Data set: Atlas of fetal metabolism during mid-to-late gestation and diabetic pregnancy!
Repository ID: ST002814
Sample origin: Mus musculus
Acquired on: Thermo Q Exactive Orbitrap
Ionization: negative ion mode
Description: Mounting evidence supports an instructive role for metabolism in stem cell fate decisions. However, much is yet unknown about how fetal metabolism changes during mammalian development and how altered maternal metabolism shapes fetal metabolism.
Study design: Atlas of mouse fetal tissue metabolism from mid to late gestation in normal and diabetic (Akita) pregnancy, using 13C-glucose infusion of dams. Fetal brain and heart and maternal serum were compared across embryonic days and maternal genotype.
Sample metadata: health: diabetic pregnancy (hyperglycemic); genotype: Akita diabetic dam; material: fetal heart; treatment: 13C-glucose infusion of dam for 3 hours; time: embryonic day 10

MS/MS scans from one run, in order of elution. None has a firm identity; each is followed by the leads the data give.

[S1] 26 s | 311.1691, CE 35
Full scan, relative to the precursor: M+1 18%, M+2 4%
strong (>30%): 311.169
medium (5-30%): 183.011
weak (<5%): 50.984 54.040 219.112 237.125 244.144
Best ion formula, uncertain: C17H27O3S-.

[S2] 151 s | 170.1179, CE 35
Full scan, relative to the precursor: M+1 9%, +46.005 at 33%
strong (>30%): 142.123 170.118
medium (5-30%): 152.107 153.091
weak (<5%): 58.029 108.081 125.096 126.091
Precursor loses NH3 to 153.091, H2O to 152.107, CO to 142.123.

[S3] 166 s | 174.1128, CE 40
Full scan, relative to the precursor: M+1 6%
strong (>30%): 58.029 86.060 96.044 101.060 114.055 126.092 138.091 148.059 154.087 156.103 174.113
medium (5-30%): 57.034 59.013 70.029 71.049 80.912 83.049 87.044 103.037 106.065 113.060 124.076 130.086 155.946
Precursor loses H2O to 156.103, 2 H2O to 138.091.
